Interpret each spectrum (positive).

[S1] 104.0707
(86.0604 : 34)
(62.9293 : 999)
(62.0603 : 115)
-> Ion formula C4H10NO2+; adduct and structure open. Some main peaks are unassigned, so the spectrum may be mixed. The spectrum may be mixed. tR 1.7 min. CE 30.

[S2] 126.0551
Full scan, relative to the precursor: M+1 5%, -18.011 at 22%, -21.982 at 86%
(126.0551 : 999) = C6H8NO2+ (precursor)
(108.0445 : 523) = C6H6NO+ loss of H2O
(93.0012 : 29)
(80.0494 : 29) = C5H6N+ loss of CH2O2
(68.9059 : 29)
-> Ion C6H8NO2+, likely [M+H]+ of C6H7NO2; structure open. tR 1.7 min. CE 30.

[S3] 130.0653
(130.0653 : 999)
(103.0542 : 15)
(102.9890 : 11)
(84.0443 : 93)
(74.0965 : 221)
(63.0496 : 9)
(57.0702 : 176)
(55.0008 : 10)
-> Ion formula probably C9H8N+. The spectrum may be mixed. tR 1.8 min. CE 30.

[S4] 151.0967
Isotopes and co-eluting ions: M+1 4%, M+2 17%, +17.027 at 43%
(133.0684 : 273)
(123.0807 : 56)
(89.0599 : 460) = C4H9O2+ loss of C2H6O2
(87.0806 : 204) = C5H11O+ loss of CH2O2 + H2O
(69.0701 : 999) = C5H9+ loss of CH6O4
-> Tentatively Triethylene glycol, OCCOCCOCCO (C6H14O4, [M+H]+). Likely class: Organooxygen compounds. tR 1.7 min. CE 30.
Chance of each structure for C6H14O4 [M+H]+: 0.56 Triethylene glycol, OCCOCCOCCO | 0.04 1-[1-(1-hydroxyethoxy)ethoxy]ethanol, CC(O)OC(C)OC(C)O | 0.03 1-[1-(2-hydroxyethoxy)ethoxy]ethanol, CC(O)OC(C)OCCO | 0.37 none of these

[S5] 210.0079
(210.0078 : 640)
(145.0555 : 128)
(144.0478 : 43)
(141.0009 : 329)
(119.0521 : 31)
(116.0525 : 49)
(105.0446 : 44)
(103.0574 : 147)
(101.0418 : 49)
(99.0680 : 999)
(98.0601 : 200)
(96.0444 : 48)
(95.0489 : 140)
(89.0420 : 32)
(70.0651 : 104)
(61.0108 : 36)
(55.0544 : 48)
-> Small ions: 70.0651 C4H8N+. No confident formula. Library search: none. The spectrum may be mixed. tR 1.7 min. CE 30.

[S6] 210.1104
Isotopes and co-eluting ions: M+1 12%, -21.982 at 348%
(210.1103 : 999) = C9H17NNaO3+ (precursor)
(182.1655 : 25)
(145.0554 : 81)
(144.0480 : 35)
(141.0003 : 195)
(119.0524 : 26)
(118.0686 : 24)
(116.0531 : 57)
(105.0447 : 22)
(103.0580 : 125)
(101.0421 : 24)
(99.0680 : 703)
(98.0602 : 126) = C5H8NO+
(96.0445 : 26)
(95.0493 : 122) = C6H7O+
(89.0420 : 25)
(78.9671 : 28)
(70.0652 : 59) = C4H8N+
(61.0109 : 22)
(55.0545 : 77) = C4H7+
-> Ion formula probably C9H17NNaO3+. Another ion of the same compound would help confirm this. tR 1.7 min. CE 30.

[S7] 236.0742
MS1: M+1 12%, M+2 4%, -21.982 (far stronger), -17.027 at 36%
(219.0484 : 999) = C12H11O2S+ loss of NH3
(218.1191 : 292)
(191.0583 : 69)
(141.0002 : 161) = C6H5O2S+ (piece *S(=O)(=O)c1ccccc1)
(117.9370 : 89)
(85.0817 : 69)
-> Likely Diphenylsulfone, O=S(=O)(c1ccccc1)c1ccccc1 (C12H10O2S, [M+NH4]+). tR 1.7 min. CE 30.
Chance of each structure for C12H10O2S [M+NH4]+: 0.82 Diphenylsulfone, O=S(=O)(c1ccccc1)c1ccccc1 | 0.18 none of these

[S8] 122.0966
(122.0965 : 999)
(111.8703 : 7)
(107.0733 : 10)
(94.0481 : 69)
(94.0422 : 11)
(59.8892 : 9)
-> Ion formula probably C8H12N+. The spectrum may be mixed. tR 1.7 min. CE 30.

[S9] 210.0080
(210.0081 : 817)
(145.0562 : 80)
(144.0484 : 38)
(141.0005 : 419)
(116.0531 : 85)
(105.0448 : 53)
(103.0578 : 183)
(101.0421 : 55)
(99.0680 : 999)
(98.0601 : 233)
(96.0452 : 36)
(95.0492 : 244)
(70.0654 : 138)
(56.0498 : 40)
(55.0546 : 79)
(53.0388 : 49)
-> Small ions: 105.0448 C6H5N2+, 70.0654 C4H8N+, 55.0546 C4H7+. No confident formula. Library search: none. The spectrum may be mixed. tR 1.8 min. CE 30.

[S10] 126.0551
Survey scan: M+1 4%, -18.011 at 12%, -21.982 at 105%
(126.0552 : 999) = C6H8NO2+ (precursor)
(108.0444 : 356) = C6H6NO+ loss of H2O
(75.8931 : 26)
(72.9032 : 27)
-> Ion C6H8NO2+, likely [M+H]+ of C6H7NO2; structure open. tR 1.8 min. CE 30.

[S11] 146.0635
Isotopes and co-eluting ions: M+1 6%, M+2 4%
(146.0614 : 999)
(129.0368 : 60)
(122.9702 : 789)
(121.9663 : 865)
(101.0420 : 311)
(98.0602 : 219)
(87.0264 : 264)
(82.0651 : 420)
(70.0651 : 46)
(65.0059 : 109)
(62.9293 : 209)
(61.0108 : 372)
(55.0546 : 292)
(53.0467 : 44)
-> Precursor loses CH3NO to 101.0420, CH4S to 98.0602. Small ions: 98.0602 C5H8NO+, 82.0651 C5H8N+, 70.0651 C4H8N+, 55.0546 C4H7+. No confident formula. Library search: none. tR 1.7 min. CE 30.

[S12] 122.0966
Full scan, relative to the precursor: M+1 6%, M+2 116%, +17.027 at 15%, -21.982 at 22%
(122.0966 : 999) = C8H12N+ (precursor)
(107.0732 : 10) = C7H9N+•
(95.0606 : 9)
-> Ion C8H12N+, likely [M+H]+ of C8H11N; structure open. A better scan would help confirm this. tR 1.6 min. CE 30.
Chance of each structure for C8H11N [M+H]+: 0.31 3,5-Xylidine, Cc1cc(C)cc(N)c1 | 0.10 2,4,6-Trimethylpyridine, Cc1cc(C)nc(C)c1 | 0.07 3,4-Dimethylaniline, Cc1ccc(N)cc1C | 0.52 none of these

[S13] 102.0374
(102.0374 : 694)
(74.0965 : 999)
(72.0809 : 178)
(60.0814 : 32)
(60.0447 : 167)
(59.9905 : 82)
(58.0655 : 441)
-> Ion C4H8NS+, likely [M+H]+ of C4H7NS; structure open. The spectrum may be mixed. tR 1.7 min. CE 30.

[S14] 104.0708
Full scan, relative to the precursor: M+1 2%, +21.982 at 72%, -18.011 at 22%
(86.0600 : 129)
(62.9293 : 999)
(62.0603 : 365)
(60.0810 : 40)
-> Ion formula C4H10NO2+; adduct and structure open. Some main peaks are unassigned, so the spectrum may be mixed. tR 1.8 min. CE 30.

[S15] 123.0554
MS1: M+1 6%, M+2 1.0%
(123.0554 : 999) = C6H7N2O+ (precursor)
(106.0291 : 8) = C6H4NO+ loss of NH3
(105.0371 : 7)
(96.0448 : 35) = C5H6NO+ loss of HCN
(80.0496 : 131) = C5H6N+ loss of HNCO
(62.9902 : 7)
-> Likely Nicotinamide, NC(=O)c1cccnc1 or a close isomer (C6H6N2O, [M+H]+). Likely class: Pyridines and derivatives. tR 1.7 min. CE 30.
Chance of each structure for C6H6N2O [M+H]+: 0.44 Nicotinamide, NC(=O)c1cccnc1 | 0.56 none of these

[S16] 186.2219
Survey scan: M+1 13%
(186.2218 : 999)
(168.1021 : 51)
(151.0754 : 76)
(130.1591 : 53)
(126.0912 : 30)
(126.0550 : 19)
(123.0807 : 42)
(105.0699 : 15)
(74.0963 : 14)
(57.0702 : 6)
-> Ion formula C12H28N+; adduct and structure open. tR 1.8 min. CE 30.

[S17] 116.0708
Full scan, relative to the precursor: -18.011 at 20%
(116.0709 : 999) = C5H10NO2+ (precursor)
(98.0597 : 121) = C5H8NO+ loss of H2O
(88.0759 : 81) = C4H10NO+ loss of CO
(74.0965 : 123)
(74.0600 : 244) = C3H8NO+ loss of C2H2O
(71.0494 : 68) = C4H7O+ loss of CH3NO
(70.0653 : 979) = C4H8N+ loss of CH2O2
(55.0547 : 125) = C4H7+ loss of CH3NO2
-> Likely Proline, O=C(O)C1CCCN1 or a close isomer (C5H9NO2, [M+H]+). Likely class: Carboxylic acids and derivatives. tR 1.7 min. CE 30.
Chance of each structure for C5H9NO2 [M+H]+: 0.39 Proline, O=C(O)C1CCCN1 | 0.03 2-(prop-1-enylamino)acetic acid, CC=CNCC(=O)O | 0.58 none of these

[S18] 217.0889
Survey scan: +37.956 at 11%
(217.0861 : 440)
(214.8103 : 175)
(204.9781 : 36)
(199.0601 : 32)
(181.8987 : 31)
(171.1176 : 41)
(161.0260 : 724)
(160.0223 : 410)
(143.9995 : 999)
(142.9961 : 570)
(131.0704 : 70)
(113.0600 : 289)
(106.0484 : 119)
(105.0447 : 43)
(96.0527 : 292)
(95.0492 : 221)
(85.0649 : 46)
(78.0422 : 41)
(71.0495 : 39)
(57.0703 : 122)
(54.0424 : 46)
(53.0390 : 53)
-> Probably not a sample metabolite as such: magnesium adduct ion, MgC4H16N3O4Na+. tR 1.8 min. CE 30.

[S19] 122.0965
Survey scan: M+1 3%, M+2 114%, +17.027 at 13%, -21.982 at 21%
(122.0966 : 999) = C8H12N+ (precursor)
(107.0736 : 9) = C7H9N+•
(94.0655 : 8) = C6H8N+ loss of C2H4
(79.0545 : 10) = C6H7+ loss of C2H5N
-> Ion C8H12N+, likely [M+H]+ of C8H11N; structure open. tR 1.8 min. CE 30.
Chance of each structure for C8H11N [M+H]+: 0.37 5-Ethyl-2-methylpyridine, CCc1ccc(C)nc1 | 0.05 2,4,6-Trimethylpyridine, Cc1cc(C)nc(C)c1 | 0.05 2-Ethyl-5-methylpyridine, CCc1ccc(C)cn1 | 0.53 none of these

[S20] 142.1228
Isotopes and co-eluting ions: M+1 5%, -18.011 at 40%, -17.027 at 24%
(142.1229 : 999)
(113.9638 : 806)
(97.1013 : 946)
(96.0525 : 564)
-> Ion formula probably C8H16NO+. tR 1.8 min. CE 30.

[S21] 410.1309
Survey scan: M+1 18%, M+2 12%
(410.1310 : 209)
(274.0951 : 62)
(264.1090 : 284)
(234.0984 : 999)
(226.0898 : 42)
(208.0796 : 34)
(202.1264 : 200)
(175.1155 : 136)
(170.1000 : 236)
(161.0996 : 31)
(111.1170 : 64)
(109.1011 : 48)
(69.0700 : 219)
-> Precursor loses C6H8O6 to 234.0984. Small ions: 111.1170 C8H15+, 69.0700 C5H9+. No confident formula. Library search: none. tR 1.7 min. CE 30.

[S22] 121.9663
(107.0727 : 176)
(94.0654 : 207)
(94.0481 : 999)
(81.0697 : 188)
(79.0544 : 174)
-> No confident formula. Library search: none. The spectrum may be mixed. tR 1.7 min. CE 30.

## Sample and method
Organism or sample type: Arabidopsis thaliana
Mass spectrometer: Thermo Q Exactive HF hybrid Orbitrap
Sample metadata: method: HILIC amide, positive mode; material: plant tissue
Data set: Arabidopsis Nit1 knockout metabolomics
